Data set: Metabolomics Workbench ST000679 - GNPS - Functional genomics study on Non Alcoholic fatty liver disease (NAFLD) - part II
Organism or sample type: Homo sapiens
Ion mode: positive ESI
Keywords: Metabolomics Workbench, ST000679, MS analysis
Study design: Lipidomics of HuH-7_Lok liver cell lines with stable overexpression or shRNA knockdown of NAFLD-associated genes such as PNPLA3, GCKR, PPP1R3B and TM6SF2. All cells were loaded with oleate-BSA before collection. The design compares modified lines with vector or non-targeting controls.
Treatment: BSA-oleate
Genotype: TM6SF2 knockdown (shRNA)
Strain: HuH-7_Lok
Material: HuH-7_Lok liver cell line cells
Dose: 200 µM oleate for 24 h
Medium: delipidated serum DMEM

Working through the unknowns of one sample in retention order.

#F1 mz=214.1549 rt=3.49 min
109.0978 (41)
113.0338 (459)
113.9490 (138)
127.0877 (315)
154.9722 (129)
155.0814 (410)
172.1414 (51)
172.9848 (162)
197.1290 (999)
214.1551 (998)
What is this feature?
Best ion formula, uncertain: C10H20N3O2+. Another ion of the same compound would help confirm this. (p = 0.67).
Assigned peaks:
  214.1551: C10H20N3O2+ precursor
  197.1290: C10H17N2O2+ (NH3 lost)
  155.0814: C7H11N2O2+ (C3H9N lost)
  113.0338: C4H5N2O2+

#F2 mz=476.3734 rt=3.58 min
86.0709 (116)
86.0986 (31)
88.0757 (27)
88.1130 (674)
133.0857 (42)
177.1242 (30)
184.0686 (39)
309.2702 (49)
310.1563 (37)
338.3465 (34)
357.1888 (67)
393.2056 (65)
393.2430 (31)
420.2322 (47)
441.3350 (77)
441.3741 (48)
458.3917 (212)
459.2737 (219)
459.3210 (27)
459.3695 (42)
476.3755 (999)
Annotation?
Mass differences fit H2O + NH3 to 441.3350. Low-mass fragments fit 88.1130 C5H14N+, 86.0709 C3H8N3+. No confident formula. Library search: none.

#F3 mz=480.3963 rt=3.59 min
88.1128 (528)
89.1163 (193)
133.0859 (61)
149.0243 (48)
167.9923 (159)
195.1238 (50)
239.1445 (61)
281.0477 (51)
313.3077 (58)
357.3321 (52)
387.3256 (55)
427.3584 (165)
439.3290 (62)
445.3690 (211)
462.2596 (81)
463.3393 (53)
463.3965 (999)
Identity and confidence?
Low-mass fragments fit 133.0859 C6H13O3+, 88.1128 C5H14N+. No confident formula. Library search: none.

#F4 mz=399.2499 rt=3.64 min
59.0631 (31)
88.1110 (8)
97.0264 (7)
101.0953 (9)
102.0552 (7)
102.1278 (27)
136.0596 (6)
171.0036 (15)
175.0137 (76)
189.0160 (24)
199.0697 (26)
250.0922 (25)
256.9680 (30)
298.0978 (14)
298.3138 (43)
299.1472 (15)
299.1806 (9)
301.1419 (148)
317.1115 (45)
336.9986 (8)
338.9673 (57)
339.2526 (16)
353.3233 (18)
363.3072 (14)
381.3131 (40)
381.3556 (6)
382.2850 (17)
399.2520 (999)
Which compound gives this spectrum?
C23H36NaO4+; most likely C23H36O4 as [M+Na]+. No structure assigned.

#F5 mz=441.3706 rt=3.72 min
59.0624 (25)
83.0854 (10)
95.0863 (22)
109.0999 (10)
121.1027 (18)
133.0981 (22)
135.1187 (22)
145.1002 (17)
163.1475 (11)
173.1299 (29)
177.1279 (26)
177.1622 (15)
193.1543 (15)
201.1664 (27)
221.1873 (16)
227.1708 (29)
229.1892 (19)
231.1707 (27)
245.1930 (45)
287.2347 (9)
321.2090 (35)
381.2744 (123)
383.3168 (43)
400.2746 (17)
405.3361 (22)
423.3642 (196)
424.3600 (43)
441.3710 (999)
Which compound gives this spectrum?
Low-mass fragments fit 163.1475 C12H19+, 145.1002 C11H13+, 95.0863 C7H11+, 83.0854 C6H11+. No confident formula. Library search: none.

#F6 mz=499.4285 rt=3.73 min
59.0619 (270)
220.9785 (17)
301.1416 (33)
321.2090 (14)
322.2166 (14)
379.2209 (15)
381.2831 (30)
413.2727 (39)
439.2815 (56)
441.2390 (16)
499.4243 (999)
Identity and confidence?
Best ion formula, uncertain: C32H55N2O2+. Another ion of the same compound would help confirm this.

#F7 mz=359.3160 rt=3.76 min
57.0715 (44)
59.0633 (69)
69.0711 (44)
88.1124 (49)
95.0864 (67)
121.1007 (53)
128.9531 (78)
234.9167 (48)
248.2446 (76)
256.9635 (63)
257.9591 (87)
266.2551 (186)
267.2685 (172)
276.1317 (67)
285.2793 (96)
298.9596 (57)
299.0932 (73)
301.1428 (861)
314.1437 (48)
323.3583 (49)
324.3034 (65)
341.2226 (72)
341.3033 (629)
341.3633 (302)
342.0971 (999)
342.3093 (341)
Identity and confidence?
Mass differences fit H2O to 341.3033. Low-mass fragments fit 121.1007 C9H13+, 95.0864 C7H11+. No confident formula. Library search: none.

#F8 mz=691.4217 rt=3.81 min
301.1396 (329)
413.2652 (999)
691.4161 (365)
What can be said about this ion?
Best ion formula, uncertain: C40H60NaO8+. This scan alone may not settle the call. (p = 0.88).
Assigned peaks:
  691.4161: C40H60NaO8+ precursor
  413.2652: C24H38NaO4+
  301.1396: C16H22NaO4+
